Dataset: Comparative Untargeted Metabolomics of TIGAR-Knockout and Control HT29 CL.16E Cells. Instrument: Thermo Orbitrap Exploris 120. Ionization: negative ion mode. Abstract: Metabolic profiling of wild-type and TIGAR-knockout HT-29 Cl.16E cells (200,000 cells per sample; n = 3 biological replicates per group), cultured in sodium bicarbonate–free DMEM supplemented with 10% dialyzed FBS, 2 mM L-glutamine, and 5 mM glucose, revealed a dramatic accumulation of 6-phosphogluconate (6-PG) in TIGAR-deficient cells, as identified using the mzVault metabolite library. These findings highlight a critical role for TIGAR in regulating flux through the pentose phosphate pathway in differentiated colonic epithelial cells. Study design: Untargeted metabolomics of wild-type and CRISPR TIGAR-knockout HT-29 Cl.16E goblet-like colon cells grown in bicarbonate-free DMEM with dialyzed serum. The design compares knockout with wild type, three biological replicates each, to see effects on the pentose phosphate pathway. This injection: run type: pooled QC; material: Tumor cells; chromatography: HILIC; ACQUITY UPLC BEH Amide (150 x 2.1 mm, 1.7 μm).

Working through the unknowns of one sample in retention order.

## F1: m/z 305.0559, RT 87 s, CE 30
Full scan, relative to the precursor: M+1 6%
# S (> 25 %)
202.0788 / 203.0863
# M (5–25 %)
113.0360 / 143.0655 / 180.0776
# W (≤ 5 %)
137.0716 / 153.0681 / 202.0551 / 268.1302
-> Fragments with one fitting formula: 113.0360 C4H5N2O2-. Formula candidates: C17H12ClF2O- (44% of fragment height). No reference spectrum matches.

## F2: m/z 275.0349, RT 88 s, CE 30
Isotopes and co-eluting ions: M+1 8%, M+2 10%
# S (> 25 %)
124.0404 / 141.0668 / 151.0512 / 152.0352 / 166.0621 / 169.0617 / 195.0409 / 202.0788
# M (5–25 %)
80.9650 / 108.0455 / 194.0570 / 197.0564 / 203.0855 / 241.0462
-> Losses from the precursor: H2S to 241.0462. Fragments with one fitting formula: 169.0617 C7H9N2O3-, 141.0668 C6H9N2O2-, 124.0404 C6H6NO2-, 108.0455 C6H6NO-. No confident formula. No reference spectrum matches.

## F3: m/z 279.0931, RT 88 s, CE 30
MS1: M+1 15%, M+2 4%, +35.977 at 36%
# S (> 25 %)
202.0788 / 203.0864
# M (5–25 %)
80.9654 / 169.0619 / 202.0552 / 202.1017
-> Formula candidates: C20H11N2- (56% of fragment height). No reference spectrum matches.

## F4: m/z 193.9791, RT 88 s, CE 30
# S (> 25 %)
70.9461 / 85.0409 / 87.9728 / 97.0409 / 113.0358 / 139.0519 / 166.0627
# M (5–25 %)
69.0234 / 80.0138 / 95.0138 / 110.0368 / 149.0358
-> No confident formula. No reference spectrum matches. The spectrum may be mixed.

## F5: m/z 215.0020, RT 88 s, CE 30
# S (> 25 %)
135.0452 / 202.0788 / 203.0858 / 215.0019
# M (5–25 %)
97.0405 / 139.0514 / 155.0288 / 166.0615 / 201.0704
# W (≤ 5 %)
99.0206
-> Losses from the precursor: SO3 to 135.0452. No confident formula. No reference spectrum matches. The spectrum may be mixed.

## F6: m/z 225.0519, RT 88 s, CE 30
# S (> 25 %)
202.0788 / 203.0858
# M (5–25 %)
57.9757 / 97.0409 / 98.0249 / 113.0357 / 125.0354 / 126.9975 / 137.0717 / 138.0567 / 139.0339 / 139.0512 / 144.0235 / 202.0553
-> Fragments with one fitting formula: 139.0512 C6H7N2O2-, 137.0717 C7H9N2O-, 125.0354 C5H5N2O2-, 113.0357 C4H5N2O2-, 98.0249 C4H4NO2-, 97.0409 C4H5N2O-. No confident formula. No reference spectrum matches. The spectrum may be mixed.

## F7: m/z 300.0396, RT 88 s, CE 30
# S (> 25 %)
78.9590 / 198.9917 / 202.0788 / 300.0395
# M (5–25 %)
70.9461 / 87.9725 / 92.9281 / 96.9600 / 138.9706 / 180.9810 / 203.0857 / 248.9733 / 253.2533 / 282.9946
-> Likely formula C8H15NO9S ([M-H]-, ion C8H14NO9S-). The spectrum may be mixed.

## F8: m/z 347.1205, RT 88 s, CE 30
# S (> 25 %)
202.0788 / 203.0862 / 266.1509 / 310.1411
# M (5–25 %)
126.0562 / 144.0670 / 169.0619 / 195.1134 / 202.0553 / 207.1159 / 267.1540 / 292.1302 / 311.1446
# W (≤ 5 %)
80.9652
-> Fragments with one fitting formula: 169.0619 C7H9N2O3-, 144.0670 C6H10NO3-, 126.0562 C6H8NO2-. No confident formula. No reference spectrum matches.

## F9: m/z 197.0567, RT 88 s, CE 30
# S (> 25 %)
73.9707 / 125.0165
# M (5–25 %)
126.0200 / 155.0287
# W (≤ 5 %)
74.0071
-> Ion formula probably C8H9N2O4-. Another ion of the same compound would help confirm this. Much of the strong signal is not assigned to this ion. The spectrum may be mixed.

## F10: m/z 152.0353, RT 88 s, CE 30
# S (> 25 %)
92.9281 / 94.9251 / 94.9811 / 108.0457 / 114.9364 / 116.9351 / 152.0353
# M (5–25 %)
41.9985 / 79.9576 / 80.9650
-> Likely formula C7H7NO3 ([M-H]-, ion C7H6NO3-). Much of the strong signal is not assigned to this ion. The spectrum may be mixed.

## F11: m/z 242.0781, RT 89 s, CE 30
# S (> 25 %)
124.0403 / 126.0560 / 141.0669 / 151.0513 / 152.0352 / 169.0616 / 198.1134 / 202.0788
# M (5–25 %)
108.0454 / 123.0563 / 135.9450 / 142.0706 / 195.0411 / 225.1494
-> Ion formula probably C9H12N3O5-. (p = 0.82) The spectrum may be mixed.
Annotated peaks: 195.0411 C8H7N2O4- (CH5NO lost); 169.0616 C7H9N2O3- (C2H3NO2 lost); 152.0352 C7H6NO3- (C2H6N2O2 lost); 151.0513 C7H7N2O2- (C2H5NO3 lost); 141.0669 C6H9N2O2-; 126.0560 C6H8NO2-; 124.0403 C6H6NO2-; 123.0563 C6H7N2O-; 108.0454 C6H6NO-

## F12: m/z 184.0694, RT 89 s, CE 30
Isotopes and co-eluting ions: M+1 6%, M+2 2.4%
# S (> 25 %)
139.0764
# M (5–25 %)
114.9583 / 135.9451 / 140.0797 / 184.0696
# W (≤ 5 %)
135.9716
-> Likely formula C9H12O4 ([M-H]-, ion C9H11O4-). What was isolated is the M+1 isotope of that ion. (p = 0.92)

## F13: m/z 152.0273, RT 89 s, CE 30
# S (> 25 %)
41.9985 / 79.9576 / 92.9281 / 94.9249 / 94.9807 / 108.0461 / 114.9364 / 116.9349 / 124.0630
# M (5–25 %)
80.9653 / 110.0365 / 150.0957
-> Reads as inorganic or metal-containing ion. (p = 0.80) The spectrum may be mixed.

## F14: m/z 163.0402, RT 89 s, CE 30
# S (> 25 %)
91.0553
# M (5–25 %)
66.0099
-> Fragments with one fitting formula: 91.0553 C7H7-. Formula candidates: C9H7O3- (40% of fragment height). Top candidate: [M-H]- of C9H8O3. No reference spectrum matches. The spectrum may be mixed.

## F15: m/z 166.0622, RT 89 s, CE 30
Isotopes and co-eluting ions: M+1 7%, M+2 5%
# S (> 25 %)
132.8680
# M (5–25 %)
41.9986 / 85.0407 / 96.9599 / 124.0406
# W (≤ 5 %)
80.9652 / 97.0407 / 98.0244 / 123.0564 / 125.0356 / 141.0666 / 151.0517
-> Fragments with one fitting formula: 124.0406 C6H6NO2-, 85.0407 C3H5N2O-. No confident formula. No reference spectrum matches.
